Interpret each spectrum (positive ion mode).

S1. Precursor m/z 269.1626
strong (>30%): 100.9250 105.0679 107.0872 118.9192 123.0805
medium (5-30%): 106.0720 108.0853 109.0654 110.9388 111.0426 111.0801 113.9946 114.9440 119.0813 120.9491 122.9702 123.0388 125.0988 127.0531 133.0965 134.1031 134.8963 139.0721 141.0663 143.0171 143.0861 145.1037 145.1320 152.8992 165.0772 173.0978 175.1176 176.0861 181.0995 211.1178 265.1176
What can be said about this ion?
Small ions: 143.0861 C11H11+, 141.0663 C6H9N2O2+, 119.0813 C4H11N2O2+, 109.0654 C7H9O+. RT 22.6 min.

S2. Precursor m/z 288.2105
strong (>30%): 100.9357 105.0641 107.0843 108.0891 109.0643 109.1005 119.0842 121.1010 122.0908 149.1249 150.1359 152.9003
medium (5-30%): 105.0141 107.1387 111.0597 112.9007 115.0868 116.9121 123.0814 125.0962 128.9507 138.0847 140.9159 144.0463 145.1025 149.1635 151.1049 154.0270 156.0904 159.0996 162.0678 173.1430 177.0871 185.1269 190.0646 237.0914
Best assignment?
Small ions: 115.0868 C5H11N2O+. RT 22.7 min.

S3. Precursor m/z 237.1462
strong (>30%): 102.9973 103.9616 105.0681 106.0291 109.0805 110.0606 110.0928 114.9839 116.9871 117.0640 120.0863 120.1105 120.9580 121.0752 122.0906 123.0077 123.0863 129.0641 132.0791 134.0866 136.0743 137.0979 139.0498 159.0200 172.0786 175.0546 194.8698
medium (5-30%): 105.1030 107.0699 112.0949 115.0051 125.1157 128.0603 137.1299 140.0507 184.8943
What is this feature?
Losses from the precursor: C5H8O4 to 105.1030. Small ions: 107.0699 C4H11O3+, 105.1030 C4H13N2O+. RT 22.7 min.

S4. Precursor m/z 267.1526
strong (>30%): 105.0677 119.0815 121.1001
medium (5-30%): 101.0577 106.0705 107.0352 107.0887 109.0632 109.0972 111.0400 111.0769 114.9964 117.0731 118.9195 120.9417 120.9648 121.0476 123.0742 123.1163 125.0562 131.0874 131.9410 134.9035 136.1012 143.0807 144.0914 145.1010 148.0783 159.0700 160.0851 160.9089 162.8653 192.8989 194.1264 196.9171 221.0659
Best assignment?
Small ions: 145.1010 C11H13+, 123.1163 C9H15+. RT 22.8 min.

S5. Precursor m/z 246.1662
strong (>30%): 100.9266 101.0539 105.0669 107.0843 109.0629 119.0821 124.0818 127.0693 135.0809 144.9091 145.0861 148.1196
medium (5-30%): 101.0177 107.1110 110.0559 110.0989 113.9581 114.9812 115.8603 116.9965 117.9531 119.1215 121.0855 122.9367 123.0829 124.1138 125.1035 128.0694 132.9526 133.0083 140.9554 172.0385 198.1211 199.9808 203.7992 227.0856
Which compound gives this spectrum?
Small ions: 121.0855 C5H13O3+. RT 22.8 min.

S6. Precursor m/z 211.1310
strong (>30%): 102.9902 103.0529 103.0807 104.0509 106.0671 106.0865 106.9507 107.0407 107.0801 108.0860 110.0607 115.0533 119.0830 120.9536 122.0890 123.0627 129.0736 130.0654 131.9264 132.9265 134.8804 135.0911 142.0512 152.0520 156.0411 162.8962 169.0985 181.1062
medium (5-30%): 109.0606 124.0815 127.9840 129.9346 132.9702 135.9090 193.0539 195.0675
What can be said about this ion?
The ion at 106.0671 would be the monomer if this is a proton-bound dimer. Small ions: 135.0911 C8H11N2+, 106.0865 C4H12NO2+. RT 22.8 min.

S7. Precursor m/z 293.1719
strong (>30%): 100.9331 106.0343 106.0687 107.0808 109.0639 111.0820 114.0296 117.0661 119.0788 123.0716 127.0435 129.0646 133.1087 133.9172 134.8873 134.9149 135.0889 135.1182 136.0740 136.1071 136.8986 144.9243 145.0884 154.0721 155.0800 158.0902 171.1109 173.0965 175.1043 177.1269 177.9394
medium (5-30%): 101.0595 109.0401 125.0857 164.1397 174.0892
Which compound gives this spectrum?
Ion formula probably C15H26NaO4+. This ion alone may not settle the call. Much of the strong signal is not assigned to this ion. RT 22.8 min.

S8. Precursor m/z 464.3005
strong (>30%): 105.0697 [C8H9+] 107.0851 [C8H11+] 109.1013 [C8H13+] 119.0857 [C9H11+] 121.1006 [C9H13+] 123.0814 129.0695 [C10H9+] 131.0850 [C10H11+] 133.1010 [C10H13+] 135.1152 143.0862 [C11H11+] 145.1005 [C11H13+] 147.1162 [C11H15+] 155.0850 [C12H11+] 157.1011 [C12H13+] 159.1167 [C12H15+] 161.1302 169.1012 [C13H13+] 171.1165 [C13H15+] 173.1301 175.1169 181.1021 [C14H13+] 183.1162 [C14H15+] 185.1309 195.1176 [C15H15+] 197.1311 199.1480 [C15H19+] 209.1325 [C16H17+] 211.1464 213.1610 223.1471 225.1617 237.1631 [C18H21+] 251.1808 [C19H23+] 269.1888 307.2397
Which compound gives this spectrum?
Tentatively Glyco-delta22-omega-muricholic acid, CC(C=CC(=O)NCC(=O)O)C1CCC2C3C(O)C(O)C4CC(O)CCC4(C)C3CCC12C or a related isomer (C26H41NO6, [M+H]+). Likely class: Steroids and steroid derivatives. (p = 0.62). RT 22.8 min.

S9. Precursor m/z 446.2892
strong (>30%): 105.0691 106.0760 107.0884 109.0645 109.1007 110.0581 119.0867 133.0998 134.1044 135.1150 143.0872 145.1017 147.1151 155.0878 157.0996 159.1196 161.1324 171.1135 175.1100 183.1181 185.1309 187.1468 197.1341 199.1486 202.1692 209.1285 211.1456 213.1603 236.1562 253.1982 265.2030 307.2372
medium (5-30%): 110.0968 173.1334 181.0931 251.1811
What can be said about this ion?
Ion formula probably C26H40NO5+. A better scan would help confirm this. RT 22.9 min.

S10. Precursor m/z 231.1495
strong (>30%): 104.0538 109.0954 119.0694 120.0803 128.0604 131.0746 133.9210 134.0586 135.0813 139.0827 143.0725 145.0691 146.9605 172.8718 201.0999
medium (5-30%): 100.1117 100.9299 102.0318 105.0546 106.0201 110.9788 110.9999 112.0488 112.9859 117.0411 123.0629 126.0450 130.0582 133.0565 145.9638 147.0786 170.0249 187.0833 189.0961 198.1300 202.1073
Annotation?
Small ions: 135.0813 C9H11O+, 120.0803 C8H10N+. Commonly read as 120.0803 (phenylalanine immonium), though other structures fit. RT 22.9 min.

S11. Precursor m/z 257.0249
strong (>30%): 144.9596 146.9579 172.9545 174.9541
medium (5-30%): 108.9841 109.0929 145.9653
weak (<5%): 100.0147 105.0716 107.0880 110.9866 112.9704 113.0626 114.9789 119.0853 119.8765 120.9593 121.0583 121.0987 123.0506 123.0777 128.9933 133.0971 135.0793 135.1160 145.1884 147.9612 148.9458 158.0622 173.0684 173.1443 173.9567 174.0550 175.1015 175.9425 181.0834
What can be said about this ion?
Reads as inorganic or metal-containing ion. (p = 0.80). RT 22.9 min.

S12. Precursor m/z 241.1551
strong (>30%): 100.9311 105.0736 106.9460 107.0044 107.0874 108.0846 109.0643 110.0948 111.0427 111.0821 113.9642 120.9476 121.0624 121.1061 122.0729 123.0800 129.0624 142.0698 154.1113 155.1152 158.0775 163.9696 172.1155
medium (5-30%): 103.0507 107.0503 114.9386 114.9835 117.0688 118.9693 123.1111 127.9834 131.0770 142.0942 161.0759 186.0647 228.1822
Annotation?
Ion formula probably C12H21N2O3+. Much of the strong signal is not assigned to this ion. RT 22.9 min.

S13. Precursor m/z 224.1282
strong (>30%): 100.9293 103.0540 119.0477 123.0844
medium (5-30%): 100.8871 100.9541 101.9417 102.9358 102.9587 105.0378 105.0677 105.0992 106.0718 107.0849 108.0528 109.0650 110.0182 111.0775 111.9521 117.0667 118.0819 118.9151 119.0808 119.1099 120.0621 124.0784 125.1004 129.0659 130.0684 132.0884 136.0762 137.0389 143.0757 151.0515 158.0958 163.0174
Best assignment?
The ion is C12H18NO3+. Much of the strong signal is not assigned to this ion. RT 23.0 min.

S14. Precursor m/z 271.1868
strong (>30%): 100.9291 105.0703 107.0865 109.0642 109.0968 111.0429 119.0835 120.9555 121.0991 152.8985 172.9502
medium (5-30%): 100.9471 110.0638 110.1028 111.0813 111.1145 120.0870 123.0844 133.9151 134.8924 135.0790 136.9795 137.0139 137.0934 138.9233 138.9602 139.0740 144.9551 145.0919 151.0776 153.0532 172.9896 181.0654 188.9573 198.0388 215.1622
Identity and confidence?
Small ions: 107.0865 C8H11+. RT 23.0 min.

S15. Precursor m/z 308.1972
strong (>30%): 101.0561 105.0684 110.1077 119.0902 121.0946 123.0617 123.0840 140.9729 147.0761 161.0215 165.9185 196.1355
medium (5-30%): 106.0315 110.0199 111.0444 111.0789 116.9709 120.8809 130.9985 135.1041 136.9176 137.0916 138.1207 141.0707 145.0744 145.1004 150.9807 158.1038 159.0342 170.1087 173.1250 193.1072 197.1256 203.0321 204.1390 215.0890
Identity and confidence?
Small ions: 147.0761 C5H11N2O3+, 111.0444 C6H7O2+. RT 23.1 min.

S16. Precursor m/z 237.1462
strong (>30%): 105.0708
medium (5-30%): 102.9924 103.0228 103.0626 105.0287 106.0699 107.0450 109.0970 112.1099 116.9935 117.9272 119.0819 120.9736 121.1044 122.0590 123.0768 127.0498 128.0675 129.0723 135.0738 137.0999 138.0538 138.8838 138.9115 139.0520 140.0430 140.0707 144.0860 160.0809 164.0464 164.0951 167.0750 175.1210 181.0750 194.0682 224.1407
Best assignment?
Ion formula probably C12H22NaO3+. Much of the strong signal is not assigned to this ion. RT 23.2 min.

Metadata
Listed for the study as a whole: rat, mouse
MS platform: 6530 QTOF/MS
Preparation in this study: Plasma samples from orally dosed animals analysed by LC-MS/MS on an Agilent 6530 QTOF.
Time: 1 h
Material: plasma
Data set: sildenafil oral dosing in vivo data at rat, mouse
